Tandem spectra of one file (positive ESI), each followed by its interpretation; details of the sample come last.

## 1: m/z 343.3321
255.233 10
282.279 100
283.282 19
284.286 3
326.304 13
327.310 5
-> C20H43N2O2+; most likely C20H42N2O2 as [M+H]+. No structure assigned. RT 458 s.
Peaks: m/z 255.233 C16H31O2+ loss of C4H12N2; m/z 282.279 C18H36NO+ loss of C2H7NO; m/z 326.304 C20H40NO2+ loss of NH3
Possible structures for C20H42N2O2 [M+H]+ (probability): N-[2-(2-hydroxyethylamino)ethyl]hexadecanamide, CCCCCCCCCCCCCCCC(=O)NCCNCCO (0.30); CCCCCCCCCCCCCCCC(=O)N(CCN)CCO (in silico) (0.09); none of these (0.61)

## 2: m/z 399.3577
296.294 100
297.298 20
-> Likely pendecamaine, CCCCCCCCCCCCCCCC(=O)NCCC[N+](C)(C)CC(=O)[O-] or a close isomer (C23H46N2O3, [M+H]+). RT 472 s.
Peaks: m/z 296.294 C19H38NO+
Possible structures for C23H46N2O3 [M+H]+ (probability): pendecamaine, CCCCCCCCCCCCCCCC(=O)NCCC[N+](C)(C)CC(=O)[O-] (0.80); none of these (0.20)

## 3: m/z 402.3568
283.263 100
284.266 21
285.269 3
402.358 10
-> Likely 2-hexadecanoyloxyethyl-bis(2-hydroxyethyl)-methylazanium, CCCCCCCCCCCCCCCC(=O)OCC[N+](C)(CCO)CCO or a close isomer (C23H48NO4, [M]+). RT 491 s.
Peaks: m/z 283.263 C18H35O2+; m/z 402.358 precursor
Possible structures (probability): 2-hexadecanoyloxyethyl-bis(2-hydroxyethyl)-methylazanium, CCCCCCCCCCCCCCCC(=O)OCC[N+](C)(CCO)CCO as [M]+ (0.70); 2-[2-[2-(methylamino)ethoxy]ethoxy]ethyl hexadecanoate, CCCCCCCCCCCCCCCC(=O)OCCOCCOCCNC as [M+H]+ (0.03); none of these (0.27)

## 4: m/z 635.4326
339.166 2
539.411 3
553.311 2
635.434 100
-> C31H64NaO11+; most likely C31H64O11 as [M+Na]+. No structure assigned. Another ion of the same compound would help confirm this. RT 495 s.
Peaks: m/z 339.166 C14H27O9+; m/z 539.411 C28H59O9+ loss of C3H5NaO2; m/z 635.434 precursor

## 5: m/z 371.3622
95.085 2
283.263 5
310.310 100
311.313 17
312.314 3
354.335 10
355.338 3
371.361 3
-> C22H47N2O2+; most likely C22H46N2O2 as [M+H]+. No structure assigned. RT 500 s.
Peaks: m/z 283.263 C18H35O2+ loss of C4H12N2; m/z 310.310 C20H40NO+ loss of C2H7NO; m/z 354.335 C22H44NO2+ loss of NH3; m/z 371.361 precursor
Possible structures for C22H46N2O2 [M+H]+ (probability): N-[2-(2-hydroxyethylamino)ethyl]octadecanamide, CCCCCCCCCCCCCCCCCC(=O)NCCNCCO (0.30); N-(2-aminoethyl)-N-(2-hydroxyethyl)octadecanamide, CCCCCCCCCCCCCCCCCC(=O)N(CCN)CCO (0.03); none of these (0.67)

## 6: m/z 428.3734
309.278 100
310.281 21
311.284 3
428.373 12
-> Tentatively CCCCCCCCC=CCCCCCCCC(=O)OCC[N+](C)(CCO)CCO or a related isomer (C25H50NO4, [M]+). RT 502 s.
Peaks: m/z 309.278 C20H37O2+; m/z 428.373 precursor
Possible structures for C25H50NO4 [M]+ (probability): CCCCCCCCC=CCCCCCCCC(=O)OCC[N+](C)(CCO)CCO (0.59); none of these (0.41)

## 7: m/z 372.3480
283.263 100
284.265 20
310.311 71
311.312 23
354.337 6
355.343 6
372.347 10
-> C22H46NO3+; most likely C22H45NO3 as [M+H]+. No structure assigned. RT 505 s.
Peaks: m/z 283.263 C18H35O2+ loss of C4H11NO; m/z 310.311 C20H40NO+ loss of C2H6O2; m/z 354.337 C22H44NO2+ loss of H2O; m/z 372.347 precursor
Possible structures for C22H46NO3 [M]+ (probability): 2-hexadecanoyloxyethyl-(2-hydroxyethyl)-dimethylazanium, CCCCCCCCCCCCCCCC(=O)OCC[N+](C)(C)CCO (0.11); none of these (0.89)

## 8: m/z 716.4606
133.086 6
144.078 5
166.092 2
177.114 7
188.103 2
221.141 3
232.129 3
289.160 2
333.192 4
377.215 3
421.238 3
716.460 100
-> Tentative composition C34H70NO12S+. This scan alone may not settle the call. RT 596 s.
Peaks: m/z 421.238 C20H37O9+; m/z 716.460 precursor

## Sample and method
Study organism: Homo sapiens
Instrument: maXis
Material: child mattress dust
Health: no asthma
Title: Mattress Dust
